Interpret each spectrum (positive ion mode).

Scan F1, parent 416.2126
[70.0654,0.106]
[71.0493,0.040] "C4H7O+"
[72.0810,0.080]
[75.0443,0.058] "C3H7O2+"
[81.0337,0.138] "C5H5O+"
[84.0809,0.045]
[86.0965,0.097]
[89.0598,0.032]
[95.0492,0.136] "C6H7O+"
[97.0285,0.058] "C5H5O2+"
[99.0441,0.245] "C5H7O2+"
[109.0287,0.056] "C6H5O2+"
[111.0441,0.071] "C6H7O2+"
[113.0599,0.055] "C6H9O2+"
[116.0706,0.032]
[125.0600,0.086] "C7H9O2+"
[127.0756,0.091] "C7H11O2+"
[141.0550,0.116] "C7H9O3+"
[155.0704,1.000] "C8H11O3+"
[156.0736,0.100]
[159.0654,0.050] "C7H11O4+"
[173.0810,0.177] "C8H13O4+"
[205.1076,0.070] "C9H17O5+"
[229.1547,0.063]
Interpretation: C16H34NO11+; most likely C16H30O11 as [M+NH4]+. No structure assigned. Class: Organooxygen compounds. (p = 0.88). Observed at 1.9 min.

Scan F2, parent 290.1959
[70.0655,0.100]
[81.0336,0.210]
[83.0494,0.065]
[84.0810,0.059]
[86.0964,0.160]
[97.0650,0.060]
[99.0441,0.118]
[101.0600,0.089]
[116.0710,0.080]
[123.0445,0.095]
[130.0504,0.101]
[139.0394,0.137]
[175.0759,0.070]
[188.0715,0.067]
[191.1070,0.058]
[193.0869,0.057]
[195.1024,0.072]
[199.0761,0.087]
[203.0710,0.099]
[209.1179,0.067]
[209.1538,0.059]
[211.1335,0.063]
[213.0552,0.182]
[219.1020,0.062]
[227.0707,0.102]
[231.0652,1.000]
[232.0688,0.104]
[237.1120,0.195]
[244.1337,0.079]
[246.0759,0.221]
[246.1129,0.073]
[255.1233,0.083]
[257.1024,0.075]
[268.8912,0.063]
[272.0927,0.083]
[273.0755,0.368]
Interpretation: Best ion formula, uncertain: C14H28NO5+. This scan alone may not settle the call. Much of the strong signal is not assigned to this ion. Observed at 1.9 min.

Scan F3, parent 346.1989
[70.0654,0.186] "C4H8N+"
[72.0810,0.058] "C4H10N+"
[84.0809,0.039]
[86.0964,0.068] "C5H12N+"
[111.0918,0.038]
[113.0712,0.057] "C5H9N2O+"
[114.0551,0.122] "C5H8NO2+"
[116.0707,0.062] "C5H10NO2+"
[139.0868,0.064] "C7H11N2O+"
[144.0656,0.031]
[167.0816,1.000] "C8H11N2O2+"
[168.0848,0.042]
[169.0608,0.046] "C7H9N2O3+"
[172.0603,0.087] "C7H10NO4+"
[185.0924,0.053] "C8H13N2O3+"
[187.0716,0.058] "C7H11N2O4+"
[215.0664,0.157] "C8H11N2O5+"
[273.1235,0.033]
[283.1656,0.050] "C14H23N2O4+"
[319.1284,0.032]
[329.1704,0.130] "C15H25N2O6+"
Interpretation: C15H28N3O6+; most likely C15H27N3O6 as [M+H]+. No structure assigned. (p = 0.89). Observed at 1.9 min.

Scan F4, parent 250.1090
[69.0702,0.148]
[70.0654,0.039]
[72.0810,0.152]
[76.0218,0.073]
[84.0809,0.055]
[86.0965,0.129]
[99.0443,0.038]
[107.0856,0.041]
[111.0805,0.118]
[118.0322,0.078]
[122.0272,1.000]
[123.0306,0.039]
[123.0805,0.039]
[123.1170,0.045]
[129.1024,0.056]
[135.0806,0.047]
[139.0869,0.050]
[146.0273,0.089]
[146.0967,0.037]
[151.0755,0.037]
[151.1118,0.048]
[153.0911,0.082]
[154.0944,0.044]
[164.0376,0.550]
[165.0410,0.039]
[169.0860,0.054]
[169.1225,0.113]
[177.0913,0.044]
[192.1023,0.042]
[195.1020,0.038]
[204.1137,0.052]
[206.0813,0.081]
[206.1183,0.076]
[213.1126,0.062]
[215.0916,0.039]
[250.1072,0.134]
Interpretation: By mass alone: 169.1225 C10H17O2+, 111.0805 C7H11O+, 86.0965 C5H12N+, 84.0809 C5H10N+, 72.0810 C4H10N+, 69.0702 C5H9+. No formula scored well. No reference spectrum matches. Observed at 1.9 min.

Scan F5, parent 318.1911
[68.0498,0.203] "C4H6N+"
[70.0654,0.164] "C4H8N+"
[71.0494,0.080] "C4H7O+"
[71.0858,0.088] "C5H11+"
[72.0809,0.141] "C4H10N+"
[81.0337,0.102] "C5H5O+"
[84.0445,0.335] "C4H6NO+"
[84.0809,0.111] "C5H10N+"
[86.0965,0.376] "C5H12N+"
[95.0491,0.123] "C6H7O+"
[112.0396,0.150] "C5H6NO2+"
[114.0552,0.318] "C5H8NO2+"
[116.0708,0.106] "C5H10NO2+"
[123.0808,0.083] "C8H11O+"
[128.0708,0.083] "C6H10NO2+"
[135.0807,0.155] "C9H11O+"
[140.0345,0.095] "C6H6NO3+"
[156.0657,0.256] "C7H10NO3+"
[158.0448,1.000] "C6H8NO4+"
[160.1332,0.229] "C8H18NO2+"
[173.1284,0.348]
[175.0393,0.086]
[179.1070,0.165]
[186.0401,0.678]
[188.0707,0.133]
[201.1241,0.123]
[204.0506,0.701] "C7H10NO6+"
[237.1485,0.080] "C14H21O3+"
[247.1328,0.130] "C15H19O3+"
[259.0601,0.332]
[261.1309,0.114]
[265.1434,0.187] "C15H21O4+"
[272.1490,0.236] "C13H22NO5+"
[283.1530,0.145]
[301.1182,0.307]
[301.1644,0.085] "C15H25O6+"
Interpretation: Best ion formula, uncertain: C15H28NO6+. Another ion of the same compound would help confirm this. (p = 0.71). Observed at 2.0 min.

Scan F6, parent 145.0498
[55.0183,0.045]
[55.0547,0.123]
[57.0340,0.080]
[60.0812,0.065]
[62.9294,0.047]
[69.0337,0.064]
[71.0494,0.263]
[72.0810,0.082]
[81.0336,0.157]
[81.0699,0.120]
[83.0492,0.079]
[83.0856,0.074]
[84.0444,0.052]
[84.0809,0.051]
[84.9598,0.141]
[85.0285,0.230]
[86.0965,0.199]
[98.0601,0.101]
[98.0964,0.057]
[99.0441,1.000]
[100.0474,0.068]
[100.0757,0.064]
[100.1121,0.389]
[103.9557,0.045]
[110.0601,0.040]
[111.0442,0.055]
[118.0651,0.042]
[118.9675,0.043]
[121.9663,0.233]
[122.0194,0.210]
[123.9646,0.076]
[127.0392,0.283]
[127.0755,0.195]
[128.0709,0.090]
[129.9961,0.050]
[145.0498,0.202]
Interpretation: Mass differences fit H2O to 127.0392, CH2O2 to 99.0441, C2H4O2 to 85.0285, C2H2O3 to 71.0494. By mass alone: 127.0392 C6H7O3+, 111.0442 C6H7O2+, 99.0441 C5H7O2+, 85.0285 C4H5O2+, 84.0444 C4H6NO+, 83.0492 C5H7O+, 81.0336 C5H5O+, 71.0494 C4H7O+, 69.0337 C4H5O+, 57.0340 C3H5O+, 55.0547 C4H7+. No formula scored well. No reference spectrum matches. Observed at 1.9 min.

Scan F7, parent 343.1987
[70.0654,0.079] "C4H8N+"
[71.0494,0.023] "C4H7O+"
[72.0810,0.036] "C4H10N+"
[81.0337,0.037] "C5H5O+"
[84.0445,0.017] "C4H6NO+"
[84.0810,0.048] "C5H10N+"
[86.0965,0.214] "C5H12N+"
[87.0441,0.039] "C4H7O2+"
[89.0597,0.096] "C4H9O2+"
[98.0601,0.022] "C5H8NO+"
[101.0598,0.016] "C5H9O2+"
[103.0390,0.017] "C4H7O3+"
[105.0336,0.021] "C7H5O+"
[112.0757,0.016] "C6H10NO+"
[116.0708,0.207] "C5H10NO2+"
[129.1025,0.029] "C6H13N2O+"
[130.0865,0.017] "C6H12NO2+"
[133.0862,0.067] "C6H13O3+"
[144.0812,0.018] "C10H10N+"
[146.0927,0.058] "C5H12N3O2+"
[163.0755,0.030] "C10H11O2+"
[177.1125,0.016] "C8H17O4+"
[181.0500,0.022] "C9H9O4+"
[183.1131,0.017] "C9H15N2O2+"
[191.0710,0.015]
[195.0767,0.017] "C9H11N2O3+"
[198.1132,0.023] "C10H16NO3+"
[200.1301,0.015]
[200.1397,0.100] "C9H18N3O2+"
[201.1239,0.054] "C9H17N2O3+"
[219.0654,0.018]
[226.1189,0.031] "C10H16N3O3+"
[228.1340,0.018] "C10H18N3O3+"
[325.1879,0.015] "C15H25N4O4+"
[327.2018,0.034]
[343.1984,1.000] "C15H27N4O5+ precursor"
Interpretation: C15H27N4O5+; most likely C15H26N4O5 as [M+H]+. No structure assigned. (p = 0.74). Observed at 1.9 min.

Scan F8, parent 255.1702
[55.0547,0.062] "C4H7+"
[70.0654,0.215] "C4H8N+"
[83.0492,0.067] "C5H7O+"
[86.0964,0.068] "C5H12N+"
[87.0442,0.169] "C4H7O2+"
[89.0598,0.315]
[95.0490,0.073] "C6H7O+"
[98.0965,0.296] "C6H12N+"
[99.0441,0.104] "C5H7O2+"
[101.0598,0.122] "C5H9O2+"
[107.0855,0.061] "C8H11+"
[125.0599,0.060] "C7H9O2+"
[133.0862,0.214]
[135.0806,0.083] "C9H11O+"
[136.0760,0.072] "C8H10NO+"
[156.0656,0.097] "C7H10NO3+"
[158.1176,0.400] "C8H16NO2+"
[163.0390,0.060]
[163.0753,0.066] "C10H11O2+"
[167.0857,0.505]
[180.1022,0.063] "C10H14NO2+"
[181.1702,0.069] "C11H21N2+"
[191.0705,0.070]
[193.0861,0.073]
[208.0971,0.065]
[210.1126,0.091] "C11H16NO3+"
[211.0968,0.078]
[219.1129,0.075]
[221.0808,0.086]
[227.1753,1.000] "C12H23N2O2+"
[228.1793,0.136]
[237.0752,0.075]
[237.1231,0.098]
[238.1074,0.103]
[239.1487,0.202]
[255.1702,0.868] "C13H23N2O3+ precursor"
Interpretation: Best ion formula, uncertain: C13H23N2O3+. This scan alone may not settle the call. (p = 0.82). Observed at 1.9 min.

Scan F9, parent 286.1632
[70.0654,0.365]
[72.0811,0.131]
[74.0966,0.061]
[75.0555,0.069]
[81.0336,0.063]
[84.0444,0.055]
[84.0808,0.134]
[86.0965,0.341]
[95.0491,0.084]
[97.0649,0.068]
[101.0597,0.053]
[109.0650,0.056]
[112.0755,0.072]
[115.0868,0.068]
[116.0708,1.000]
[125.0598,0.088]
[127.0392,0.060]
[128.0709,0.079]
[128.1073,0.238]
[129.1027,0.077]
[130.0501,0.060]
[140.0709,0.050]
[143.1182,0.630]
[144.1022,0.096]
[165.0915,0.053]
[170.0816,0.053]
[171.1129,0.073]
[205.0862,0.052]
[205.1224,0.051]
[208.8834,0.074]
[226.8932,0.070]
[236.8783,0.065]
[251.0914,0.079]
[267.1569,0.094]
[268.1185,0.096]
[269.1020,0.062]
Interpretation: By mass alone: 144.1022 C7H14NO2+, 143.1182 C7H15N2O+, 130.0501 C5H8NO3+, 129.1027 C6H13N2O+, 128.1073 C7H14NO+, 128.0709 C6H10NO2+, 127.0392 C6H7O3+, 125.0598 C7H9O2+, 116.0708 C5H10NO2+, 115.0868 C5H11N2O+, 112.0755 C6H10NO+, 109.0650 C7H9O+, 101.0597 C5H9O2+, 97.0649 C6H9O+, 95.0491 C6H7O+, 86.0965 C5H12N+, 84.0808 C5H10N+, 84.0444 C4H6NO+, 81.0336 C5H5O+, 75.0555 C2H7N2O+, 74.0966 C4H12N+, 72.0811 C4H10N+, 70.0654 C4H8N+. No formula scored well. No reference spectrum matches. Observed at 1.9 min.

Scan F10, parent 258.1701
[70.0654,0.074] "C4H8N+"
[72.0810,0.049] "C4H10N+"
[86.0602,0.059] "C4H8NO+"
[86.0965,0.064] "C5H12N+"
[93.0700,0.049] "C7H9+"
[95.0491,0.065] "C6H7O+"
[98.0965,1.000] "C6H12N+"
[99.0441,0.109] "C5H7O2+"
[99.0999,0.122]
[100.0393,0.072] "C4H6NO2+"
[100.1121,0.114] "C6H14N+"
[101.0599,0.069] "C5H9O2+"
[109.0650,0.056] "C7H9O+"
[111.0806,0.054] "C7H11O+"
[116.0707,0.068] "C5H10NO2+"
[126.0552,0.066] "C6H8NO2+"
[133.0321,0.047]
[135.0806,0.052] "C9H11O+"
[137.0600,0.066] "C8H9O2+"
[139.0757,0.136] "C8H11O2+"
[143.1069,0.089] "C8H15O2+"
[144.0659,0.081] "C6H10NO3+"
[146.0450,0.141] "C5H8NO4+"
[165.0910,0.047] "C10H13O2+"
[166.0864,0.089]
[167.0702,0.064]
[177.0911,0.080] "C11H13O2+"
[181.0862,0.058] "C10H13O3+"
[186.0223,0.055]
[195.1020,0.086] "C11H15O3+"
[205.0863,0.046]
[207.1015,0.057]
[223.0968,0.074]
[225.1127,0.054]
[240.1230,0.151]
[241.1073,0.107]
Interpretation: Best ion formula, uncertain: C13H24NO4+. (p = 0.81). Observed at 2.0 min.

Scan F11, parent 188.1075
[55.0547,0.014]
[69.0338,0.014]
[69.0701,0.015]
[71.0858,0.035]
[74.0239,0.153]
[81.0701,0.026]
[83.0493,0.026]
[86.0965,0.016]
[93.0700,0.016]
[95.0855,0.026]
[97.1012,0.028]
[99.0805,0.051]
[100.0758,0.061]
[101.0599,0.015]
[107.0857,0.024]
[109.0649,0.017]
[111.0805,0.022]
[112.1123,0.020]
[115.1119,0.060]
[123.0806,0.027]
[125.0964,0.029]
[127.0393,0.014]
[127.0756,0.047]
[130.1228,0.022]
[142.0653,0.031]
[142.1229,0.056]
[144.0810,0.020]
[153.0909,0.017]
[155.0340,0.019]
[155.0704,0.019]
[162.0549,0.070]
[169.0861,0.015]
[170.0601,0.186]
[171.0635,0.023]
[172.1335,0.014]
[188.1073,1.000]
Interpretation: Best ion formula, uncertain: C12H14NO+. This spectrum alone may not be enough to confirm it. Observed at 2.0 min.

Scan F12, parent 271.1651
[70.0653,0.023] "C4H8N+"
[72.0810,0.018] "C4H10N+"
[81.0336,0.021] "C5H5O+"
[82.0653,0.015] "C5H8N+"
[84.0808,0.023] "C5H10N+"
[86.0965,0.018] "C5H12N+"
[87.0441,0.017] "C4H7O2+"
[94.0652,0.033] "C6H8N+"
[95.0492,0.015] "C6H7O+"
[98.0965,0.019] "C6H12N+"
[99.0440,0.023] "C5H7O2+"
[101.0598,0.028] "C5H9O2+"
[105.0699,0.014] "C8H9+"
[109.0649,0.015] "C7H9O+"
[121.0649,0.014] "C8H9O+"
[124.0757,0.014] "C7H10NO+"
[125.0599,0.021] "C7H9O2+"
[126.0915,0.050] "C7H12NO+"
[127.0393,0.014] "C6H7O3+"
[128.1436,0.021] "C8H18N+"
[136.0760,0.062] "C8H10NO+"
[137.0600,0.022] "C8H9O2+"
[142.0864,0.017] "C7H12NO2+"
[144.1022,0.039] "C7H14NO2+"
[154.0862,0.044] "C8H12NO2+"
[171.1127,0.017] "C8H15N2O2+"
[177.0547,0.016]
[181.0971,0.018] "C9H13N2O2+"
[183.1127,0.015] "C9H15N2O2+"
[208.0964,0.016] "C11H14NO3+"
[209.0811,0.017]
[231.0654,0.026]
[237.1120,0.015]
[248.9005,0.015]
[254.1022,0.021]
[271.1651,1.000] "C13H23N2O4+ precursor"
Interpretation: Best ion formula, uncertain: C13H23N2O4+. This scan alone may not settle the call. (p = 0.81). Observed at 1.9 min.

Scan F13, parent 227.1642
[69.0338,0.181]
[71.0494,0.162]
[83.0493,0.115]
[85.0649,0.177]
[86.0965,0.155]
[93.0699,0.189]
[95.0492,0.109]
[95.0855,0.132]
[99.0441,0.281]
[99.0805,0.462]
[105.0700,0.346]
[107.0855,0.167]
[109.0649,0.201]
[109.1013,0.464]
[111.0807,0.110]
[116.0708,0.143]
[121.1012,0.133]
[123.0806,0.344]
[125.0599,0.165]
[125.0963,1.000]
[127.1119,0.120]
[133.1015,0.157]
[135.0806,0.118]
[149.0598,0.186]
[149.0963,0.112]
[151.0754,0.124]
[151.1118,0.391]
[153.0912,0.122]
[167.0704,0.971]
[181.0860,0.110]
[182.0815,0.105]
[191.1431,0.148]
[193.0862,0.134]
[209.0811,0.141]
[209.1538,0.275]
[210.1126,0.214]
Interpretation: Mass differences fit H2O to 209.1538, 2 H2O to 191.1431. By mass alone: 151.1118 C10H15O+, 127.1119 C8H15O+, 125.0963 C8H13O+, 125.0599 C7H9O2+, 123.0806 C8H11O+, 121.1012 C9H13+, 111.0807 C7H11O+, 109.1013 C8H13+, 109.0649 C7H9O+, 107.0855 C8H11+, 99.0805 C6H11O+, 99.0441 C5H7O2+, 95.0855 C7H11+, 95.0492 C6H7O+, 93.0699 C7H9+, 85.0649 C5H9O+, 83.0493 C5H7O+, 71.0494 C4H7O+, 69.0338 C4H5O+. No formula scored well. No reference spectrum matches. Observed at 1.9 min.

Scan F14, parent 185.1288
[55.0547,0.164] "C4H7+"
[81.0700,0.081] "C6H9+"
[83.0856,0.263] "C6H11+"
[85.0285,0.083] "C4H5O2+"
[85.0649,0.055] "C5H9O+"
[93.0700,0.055] "C7H9+"
[95.0855,0.077] "C7H11+"
[105.0699,0.058] "C8H9+"
[107.0856,0.057] "C8H11+"
[109.0649,0.098] "C7H9O+"
[114.9565,0.045]
[117.9799,0.064]
[121.1014,0.045]
[123.0806,0.121] "C8H11O+"
[125.0599,0.048] "C7H9O2+"
[126.0552,0.046] "C6H8NO2+"
[126.0916,1.000] "C7H12NO+"
[127.0392,0.089]
[127.0756,0.045] "C7H11O2+"
[127.0948,0.067]
[138.0633,0.041]
[138.0917,0.112] "C8H12NO+"
[139.0756,0.063] "C8H11O2+"
[140.1073,0.058] "C8H14NO+"
[141.0549,0.047]
[141.0915,0.041] "C8H13O2+"
[149.0964,0.043]
[151.0755,0.072]
[155.0340,0.173]
[166.0864,0.188]
[167.0705,0.051]
[167.0897,0.071]
[167.1068,0.061]
[168.1020,0.201] "C9H14NO2+"
[169.0861,0.067]
[185.1288,0.293] "C9H17N2O2+ precursor"
Interpretation: Best ion formula, uncertain: C9H17N2O2+. (p = 0.74). Observed at 2.0 min.

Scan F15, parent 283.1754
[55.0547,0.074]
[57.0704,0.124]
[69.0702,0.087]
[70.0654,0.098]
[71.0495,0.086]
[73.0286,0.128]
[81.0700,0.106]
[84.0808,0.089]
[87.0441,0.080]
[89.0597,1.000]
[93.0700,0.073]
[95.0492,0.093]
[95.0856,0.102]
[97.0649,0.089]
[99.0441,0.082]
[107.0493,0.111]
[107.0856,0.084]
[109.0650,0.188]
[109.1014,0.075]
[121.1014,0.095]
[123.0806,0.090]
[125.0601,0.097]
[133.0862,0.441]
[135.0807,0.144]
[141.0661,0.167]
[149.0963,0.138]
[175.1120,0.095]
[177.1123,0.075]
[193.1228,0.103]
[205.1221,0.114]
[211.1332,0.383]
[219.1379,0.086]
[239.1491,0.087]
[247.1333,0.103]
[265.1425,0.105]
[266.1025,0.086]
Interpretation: Ranked ion formulas (unconfirmed): C12H27O7+ (score 0.67, explains 75%). If right, neutral C12H26O7, [M+H]+. If C12H27O7+: fragments: 239.1491 C10H23O6+, 211.1332 C12H19O3+, 193.1228 C12H17O2+, 177.1123 C8H17O4+, 149.0963 C10H13O+, 135.0807 C9H11O+, 133.0862 C6H13O3+, 125.0601 C7H9O2+, 123.0806 C8H11O+, 121.1014 C9H13+, 109.1014 C8H13+, 109.0650 C7H9O+, 107.0856 C8H11+, 107.0493 C7H7O+, 99.0441 C5H7O2+, 97.0649 C6H9O+, 95.0856 C7H11+, 95.0492 C6H7O+, 93.0700 C7H9+, 89.0597 C4H9O2+, 87.0441 C4H7O2+, 81.0700 C6H9+, 73.0286 C3H5O2+, 71.0495 C4H7O+, 69.0702 C5H9+, 57.0704 C4H9+, 55.0547 C4H7+. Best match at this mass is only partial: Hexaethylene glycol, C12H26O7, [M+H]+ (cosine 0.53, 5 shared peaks). Observed at 2.0 min.

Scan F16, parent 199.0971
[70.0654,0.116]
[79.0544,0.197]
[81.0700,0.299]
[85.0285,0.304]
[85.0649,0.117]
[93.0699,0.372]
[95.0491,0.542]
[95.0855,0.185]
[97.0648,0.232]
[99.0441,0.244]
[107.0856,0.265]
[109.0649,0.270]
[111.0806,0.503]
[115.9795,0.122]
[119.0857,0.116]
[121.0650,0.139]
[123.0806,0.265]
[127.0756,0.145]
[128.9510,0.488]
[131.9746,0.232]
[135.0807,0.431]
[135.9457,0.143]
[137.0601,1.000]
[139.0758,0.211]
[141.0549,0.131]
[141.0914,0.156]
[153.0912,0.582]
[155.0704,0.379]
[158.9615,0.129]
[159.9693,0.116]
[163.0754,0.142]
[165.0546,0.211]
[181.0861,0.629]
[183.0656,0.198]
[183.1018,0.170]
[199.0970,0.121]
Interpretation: Mass differences fit H2O to 181.0861, CH2O2 to 153.0912, C2H4O2 to 139.0758, CH2O2 + H2O to 135.0807. By mass alone: 155.0704 C8H11O3+, 141.0914 C8H13O2+, 141.0549 C7H9O3+, 139.0758 C8H11O2+, 137.0601 C8H9O2+, 135.0807 C9H11O+, 127.0756 C7H11O2+, 123.0806 C8H11O+, 121.0650 C8H9O+, 119.0857 C9H11+, 111.0806 C7H11O+, 109.0649 C7H9O+, 107.0856 C8H11+, 99.0441 C5H7O2+, 97.0648 C6H9O+, 95.0855 C7H11+, 95.0491 C6H7O+, 93.0699 C7H9+, 85.0649 C5H9O+, 85.0285 C4H5O2+, 81.0700 C6H9+, 79.0544 C6H7+, 70.0654 C4H8N+. No formula scored well. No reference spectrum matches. Observed at 2.0 min.

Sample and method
Sample origin: Homo sapiens
MS platform: Q Exactive
Study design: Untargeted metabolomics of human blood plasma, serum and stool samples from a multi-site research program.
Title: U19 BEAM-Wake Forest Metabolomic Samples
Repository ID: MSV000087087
